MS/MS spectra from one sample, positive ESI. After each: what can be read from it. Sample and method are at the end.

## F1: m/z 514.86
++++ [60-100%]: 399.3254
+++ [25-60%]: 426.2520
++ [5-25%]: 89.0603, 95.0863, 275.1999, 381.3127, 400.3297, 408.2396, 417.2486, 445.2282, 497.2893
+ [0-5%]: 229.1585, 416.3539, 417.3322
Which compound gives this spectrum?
By mass alone: 95.0863 C7H11+, 89.0603 C4H9O2+. tR 5.9 min.

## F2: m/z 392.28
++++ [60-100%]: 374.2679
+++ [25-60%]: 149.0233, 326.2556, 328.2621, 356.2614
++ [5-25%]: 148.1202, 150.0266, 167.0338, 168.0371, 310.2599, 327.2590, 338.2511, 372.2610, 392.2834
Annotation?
Not annotated. tR 5.9 min.

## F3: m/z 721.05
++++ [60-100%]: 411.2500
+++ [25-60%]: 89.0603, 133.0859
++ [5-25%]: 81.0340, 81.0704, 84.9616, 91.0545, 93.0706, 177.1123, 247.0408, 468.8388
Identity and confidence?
By mass alone: 93.0706 C7H9+, 91.0545 C7H7+, 89.0603 C4H9O2+, 81.0704 C6H9+, 81.0340 C5H5O+. tR 5.9 min.

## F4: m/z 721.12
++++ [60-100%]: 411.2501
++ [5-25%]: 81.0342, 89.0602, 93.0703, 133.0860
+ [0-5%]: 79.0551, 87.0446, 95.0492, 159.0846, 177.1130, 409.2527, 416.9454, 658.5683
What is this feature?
By mass alone: 93.0703 C7H9+, 89.0602 C4H9O2+, 81.0342 C5H5O+. tR 5.9 min.

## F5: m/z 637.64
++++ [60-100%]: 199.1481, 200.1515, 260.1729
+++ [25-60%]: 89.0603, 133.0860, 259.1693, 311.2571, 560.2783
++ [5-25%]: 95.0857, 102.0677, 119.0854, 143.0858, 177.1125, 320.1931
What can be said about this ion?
By mass alone: 143.0858 C11H11+, 119.0854 C9H11+, 95.0857 C7H11+, 89.0603 C4H9O2+. tR 6.0 min.

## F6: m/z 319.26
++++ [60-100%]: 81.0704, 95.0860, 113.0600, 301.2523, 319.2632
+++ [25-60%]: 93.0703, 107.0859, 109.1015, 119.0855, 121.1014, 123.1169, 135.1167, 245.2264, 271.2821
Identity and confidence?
By mass alone: 123.1169 C9H15+, 119.0855 C9H11+, 113.0600 C6H9O2+, 109.1015 C8H13+, 107.0859 C8H11+, 95.0860 C7H11+, 93.0703 C7H9+, 81.0704 C6H9+. tR 6.1 min.

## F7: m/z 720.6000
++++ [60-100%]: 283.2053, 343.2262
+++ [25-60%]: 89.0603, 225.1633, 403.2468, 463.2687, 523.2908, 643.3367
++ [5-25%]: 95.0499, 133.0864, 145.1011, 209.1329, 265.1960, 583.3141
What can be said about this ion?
By mass alone: 145.1011 C11H13+, 95.0499 C6H7O+, 89.0603 C4H9O2+. tR 6.2 min.

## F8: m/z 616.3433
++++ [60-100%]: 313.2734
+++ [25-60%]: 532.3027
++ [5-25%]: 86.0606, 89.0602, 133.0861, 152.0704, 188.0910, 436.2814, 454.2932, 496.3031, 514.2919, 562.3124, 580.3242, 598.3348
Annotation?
By mass alone: 89.0602 C4H9O2+, 86.0606 C4H8NO+. tR 6.3 min.

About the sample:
Species: Homo sapiens
MS platform: Q Exactive
Study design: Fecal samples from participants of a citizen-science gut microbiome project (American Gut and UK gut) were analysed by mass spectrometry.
Method: Q Exactive
Material: feces
Dataset: AMG SeedGrant
Accession: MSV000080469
